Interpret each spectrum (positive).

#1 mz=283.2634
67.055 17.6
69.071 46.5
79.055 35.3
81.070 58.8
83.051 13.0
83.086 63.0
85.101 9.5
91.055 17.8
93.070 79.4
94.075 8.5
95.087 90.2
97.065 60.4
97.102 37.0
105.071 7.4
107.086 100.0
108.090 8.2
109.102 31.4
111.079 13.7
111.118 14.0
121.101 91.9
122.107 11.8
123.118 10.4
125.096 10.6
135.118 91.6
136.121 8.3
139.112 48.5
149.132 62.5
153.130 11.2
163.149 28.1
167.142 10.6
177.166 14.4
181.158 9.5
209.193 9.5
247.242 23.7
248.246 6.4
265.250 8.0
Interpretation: Ion C18H35O2+, likely [M+H]+ of C18H34O2; structure open. Class: Fatty Acyls. RT 430 s.
Fragment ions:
m/z 79.055 C6H7+
m/z 81.070 C6H9+
m/z 83.086 C6H11+
m/z 85.101 C6H13+ loss of C12H22O2
m/z 91.055 C7H7+ loss of C11H28O2
m/z 93.070 C7H9+ loss of C11H26O2
m/z 95.087 C7H11+ loss of C11H24O2
m/z 97.065 C6H9O+ loss of C12H26O
m/z 97.102 C7H13+ loss of C11H22O2
m/z 105.071 C8H9+ loss of C10H26O2
m/z 107.086 C8H11+ loss of C10H24O2
m/z 109.102 C8H13+ loss of C10H22O2
m/z 111.118 C8H15+ loss of C10H20O2
m/z 121.101 C9H13+ loss of C9H22O2
m/z 123.118 C9H15+ loss of C9H20O2
m/z 125.096 C8H13O+ loss of C10H22O
m/z 139.112 C9H15O+ loss of C9H20O
m/z 247.242 C18H31+ loss of 2 H2O

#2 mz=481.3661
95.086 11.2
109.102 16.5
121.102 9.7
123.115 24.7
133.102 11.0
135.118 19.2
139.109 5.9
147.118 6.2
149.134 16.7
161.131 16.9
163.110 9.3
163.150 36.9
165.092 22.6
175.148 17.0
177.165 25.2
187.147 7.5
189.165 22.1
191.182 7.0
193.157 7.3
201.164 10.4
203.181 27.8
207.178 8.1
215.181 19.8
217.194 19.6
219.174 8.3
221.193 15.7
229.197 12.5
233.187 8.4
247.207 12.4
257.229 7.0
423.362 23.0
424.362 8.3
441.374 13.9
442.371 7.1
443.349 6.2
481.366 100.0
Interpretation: Ion C30H50NaO3+, likely [M+Na]+ of C30H50O3; structure open. RT 440 s.
Fragment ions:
m/z 95.086 C7H11+
m/z 109.102 C8H13+
m/z 121.102 C9H13+
m/z 133.102 C10H13+
m/z 135.118 C10H15+
m/z 139.109 C7H16NaO+
m/z 149.134 C11H17+
m/z 163.110 C9H16NaO+
m/z 165.092 C10H13O2+
m/z 175.148 C13H19+
m/z 177.165 C13H21+
m/z 189.165 C14H21+
m/z 193.157 C11H22NaO+
m/z 201.164 C15H21+
m/z 203.181 C15H23+
m/z 215.181 C16H23+
m/z 219.174 C13H24NaO+
m/z 233.187 C14H26NaO+
m/z 247.207 C17H27O+
m/z 443.349 C27H48NaO3+ loss of C3H2
m/z 481.366 C30H50NaO3+ (precursor)

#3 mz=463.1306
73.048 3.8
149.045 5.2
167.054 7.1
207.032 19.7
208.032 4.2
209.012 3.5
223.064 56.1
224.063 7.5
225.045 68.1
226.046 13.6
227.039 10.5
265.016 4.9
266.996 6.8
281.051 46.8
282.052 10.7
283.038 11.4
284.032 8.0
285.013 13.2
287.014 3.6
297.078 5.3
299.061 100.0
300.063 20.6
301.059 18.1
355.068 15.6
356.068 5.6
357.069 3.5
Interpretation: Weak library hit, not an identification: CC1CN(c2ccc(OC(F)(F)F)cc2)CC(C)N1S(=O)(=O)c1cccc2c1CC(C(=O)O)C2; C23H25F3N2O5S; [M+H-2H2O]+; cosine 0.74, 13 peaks. RT 464 s.

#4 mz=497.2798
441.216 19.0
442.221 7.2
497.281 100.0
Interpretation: Tentatively bis(2,4-ditert-butylphenyl) hydrogen phosphate, CC(C)(C)c1ccc(OP(=O)(O)Oc2ccc(C(C)(C)C)cc2C(C)(C)C)c(C(C)(C)C)c1 (C28H43O4P, [M+Na]+). Class: Organic phosphoric acids and derivatives. Another ion of the same compound would help confirm this. RT 494 s.
Fragment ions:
m/z 441.216 C24H35NaO4P+ loss of C4H8
m/z 497.281 C28H43NaO4P+ (precursor)

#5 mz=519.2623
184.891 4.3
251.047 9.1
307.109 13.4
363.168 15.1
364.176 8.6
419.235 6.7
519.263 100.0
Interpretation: Ion C32H36N2NaO3+, likely [M+Na]+ of C32H36N2O3; structure open. Another ion of the same compound would help confirm this. RT 496 s.
Fragment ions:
m/z 363.168 C20H24N2NaO3+ loss of C12H12
m/z 364.176 C20H25N2NaO3+•
m/z 519.263 C32H36N2NaO3+ (precursor)

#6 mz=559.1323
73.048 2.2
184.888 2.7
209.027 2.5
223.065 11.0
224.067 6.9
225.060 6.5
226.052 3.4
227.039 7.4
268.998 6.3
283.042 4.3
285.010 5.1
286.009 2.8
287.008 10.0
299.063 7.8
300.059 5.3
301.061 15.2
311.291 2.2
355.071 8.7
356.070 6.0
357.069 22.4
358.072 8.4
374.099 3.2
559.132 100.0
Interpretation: Reads as siloxane background ion. A better scan would help confirm this. RT 505 s.

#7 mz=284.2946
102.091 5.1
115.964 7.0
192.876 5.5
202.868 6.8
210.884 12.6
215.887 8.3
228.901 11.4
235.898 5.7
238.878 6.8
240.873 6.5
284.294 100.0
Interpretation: Best ion formula, uncertain: C18H38NO+. RT 511 s.

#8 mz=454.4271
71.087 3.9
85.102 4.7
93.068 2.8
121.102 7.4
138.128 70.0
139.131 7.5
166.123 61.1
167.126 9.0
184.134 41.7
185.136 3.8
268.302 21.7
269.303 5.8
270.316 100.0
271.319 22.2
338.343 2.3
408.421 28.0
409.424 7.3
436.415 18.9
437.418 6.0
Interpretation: [M+H]+ of C28H55NO3; a weak lead is 10-(octadecylamino)-10-oxodecanoic acid, CCCCCCCCCCCCCCCCCCNC(=O)CCCCCCCCC(=O)O or something close to it. RT 551 s.
Candidates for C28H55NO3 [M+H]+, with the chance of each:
0.69 10-(octadecylamino)-10-oxodecanoic acid, CCCCCCCCCCCCCCCCCCNC(=O)CCCCCCCCC(=O)O
0.31 other
Fragment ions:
m/z 85.102 C6H13+
m/z 121.102 C9H13+
m/z 138.128 C9H16N+
m/z 166.123 C10H16NO+
m/z 184.134 C10H18NO2+
m/z 268.302 C18H38N+ loss of C10H18O3
m/z 270.316 C18H40N+ loss of C10H16O3
m/z 408.421 C27H54NO+ loss of CH2O2
m/z 436.415 C28H54NO2+ loss of H2O

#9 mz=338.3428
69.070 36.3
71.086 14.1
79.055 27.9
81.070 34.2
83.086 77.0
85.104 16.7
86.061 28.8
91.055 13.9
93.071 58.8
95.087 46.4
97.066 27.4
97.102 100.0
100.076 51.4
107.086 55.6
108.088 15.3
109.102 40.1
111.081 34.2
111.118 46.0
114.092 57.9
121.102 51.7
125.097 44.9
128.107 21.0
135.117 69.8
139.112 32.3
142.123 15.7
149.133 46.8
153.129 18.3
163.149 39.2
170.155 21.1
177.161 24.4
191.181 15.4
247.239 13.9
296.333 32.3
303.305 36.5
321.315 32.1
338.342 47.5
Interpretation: Ion C22H44NO+, likely [M+H]+ of C22H43NO; structure open. RT 553 s.
Fragment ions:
m/z 69.070 C5H9+
m/z 71.086 C5H11+
m/z 79.055 C6H7+
m/z 81.070 C6H9+
m/z 83.086 C6H11+
m/z 86.061 C4H8NO+
m/z 91.055 C7H7+
m/z 93.071 C7H9+
m/z 95.087 C7H11+
m/z 97.102 C7H13+
m/z 100.076 C5H10NO+
m/z 107.086 C8H11+
m/z 109.102 C8H13+
m/z 111.081 C7H11O+
m/z 111.118 C8H15+
m/z 114.092 C6H12NO+
m/z 121.102 C9H13+
m/z 125.097 C8H13O+
m/z 128.107 C7H14NO+
m/z 135.117 C10H15+
m/z 139.112 C9H15O+ loss of C13H29N
m/z 142.123 C8H16NO+ loss of C14H28
m/z 149.133 C11H17+ loss of C11H27NO
m/z 163.149 C12H19+ loss of C10H25NO
m/z 170.155 C10H20NO+ loss of C12H24
m/z 296.333 C20H42N+ loss of C2H2O
m/z 303.305 C22H39+ loss of H2O + NH3
m/z 321.315 C22H41O+ loss of NH3
m/z 338.342 C22H44NO+ (precursor)

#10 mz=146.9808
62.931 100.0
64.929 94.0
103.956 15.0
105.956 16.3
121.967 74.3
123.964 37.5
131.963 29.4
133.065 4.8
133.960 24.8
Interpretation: Reads as inorganic or metal-containing ion. RT 576 s.

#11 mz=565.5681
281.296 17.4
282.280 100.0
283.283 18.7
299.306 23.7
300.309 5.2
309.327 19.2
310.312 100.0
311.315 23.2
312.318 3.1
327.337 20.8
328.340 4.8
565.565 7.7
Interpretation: Likely N-[2-(hexadecanoylamino)ethyl]octadecanamide, CCCCCCCCCCCCCCCCCC(=O)NCCNC(=O)CCCCCCCCCCCCCCC or a close isomer (C36H72N2O2, [M+H]+). RT 585 s.
Candidates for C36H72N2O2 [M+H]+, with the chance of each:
0.73 N-[2-(hexadecanoylamino)ethyl]octadecanamide, CCCCCCCCCCCCCCCCCC(=O)NCCNC(=O)CCCCCCCCCCCCCCC
0.27 other
Fragment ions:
m/z 281.296 C18H37N2+
m/z 282.280 C18H36NO+
m/z 299.306 C18H39N2O+
m/z 309.327 C20H41N2+
m/z 310.312 C20H40NO+
m/z 327.337 C20H43N2O+
m/z 565.565 C36H73N2O2+ (precursor)

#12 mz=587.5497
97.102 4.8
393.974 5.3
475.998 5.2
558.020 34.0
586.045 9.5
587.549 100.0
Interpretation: The ion is C36H72N2NaO2+. Another ion of the same compound would help confirm this. RT 615 s.

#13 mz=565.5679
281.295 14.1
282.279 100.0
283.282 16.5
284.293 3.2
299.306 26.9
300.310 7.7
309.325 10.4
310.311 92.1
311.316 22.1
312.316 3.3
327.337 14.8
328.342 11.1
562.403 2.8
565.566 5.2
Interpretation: Likely N-[2-(hexadecanoylamino)ethyl]octadecanamide, CCCCCCCCCCCCCCCCCC(=O)NCCNC(=O)CCCCCCCCCCCCCCC or a close isomer (C36H72N2O2, [M+H]+). RT 617 s.
Candidates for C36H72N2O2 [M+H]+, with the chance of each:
0.73 N-[2-(hexadecanoylamino)ethyl]octadecanamide, CCCCCCCCCCCCCCCCCC(=O)NCCNC(=O)CCCCCCCCCCCCCCC
0.27 other
Fragment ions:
m/z 281.295 C18H37N2+
m/z 282.279 C18H36NO+
m/z 299.306 C18H39N2O+
m/z 310.311 C20H40NO+
m/z 327.337 C20H43N2O+
m/z 565.566 C36H73N2O2+ (precursor)

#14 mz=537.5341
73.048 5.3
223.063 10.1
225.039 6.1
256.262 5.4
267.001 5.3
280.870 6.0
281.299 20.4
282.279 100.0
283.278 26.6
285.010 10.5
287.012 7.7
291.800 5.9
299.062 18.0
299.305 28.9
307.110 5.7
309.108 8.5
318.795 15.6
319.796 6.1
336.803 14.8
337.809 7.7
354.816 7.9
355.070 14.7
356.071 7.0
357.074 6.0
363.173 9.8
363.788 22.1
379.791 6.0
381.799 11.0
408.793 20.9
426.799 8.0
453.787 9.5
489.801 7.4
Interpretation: [M+H]+ of C34H68N2O2; a weak lead is N-[2-(hexadecanoylamino)ethyl]hexadecanamide, CCCCCCCCCCCCCCCC(=O)NCCNC(=O)CCCCCCCCCCCCCCC or something close to it. Some main peaks are unassigned, so the spectrum may be mixed. RT 630 s.

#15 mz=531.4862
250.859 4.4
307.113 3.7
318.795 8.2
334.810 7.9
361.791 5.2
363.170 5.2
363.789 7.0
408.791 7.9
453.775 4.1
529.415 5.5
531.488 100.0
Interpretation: The ion is C32H64N2NaO2+. Another ion of the same compound would help confirm this. RT 637 s.

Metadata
Organism: Acinonyx jubatus
MS platform: maXis
Material: feces
Treatment: diet transition phase 3
Extract: 50% methanol
Method: C18 UHPLC, maXis Q-TOF, positive mode
Dataset: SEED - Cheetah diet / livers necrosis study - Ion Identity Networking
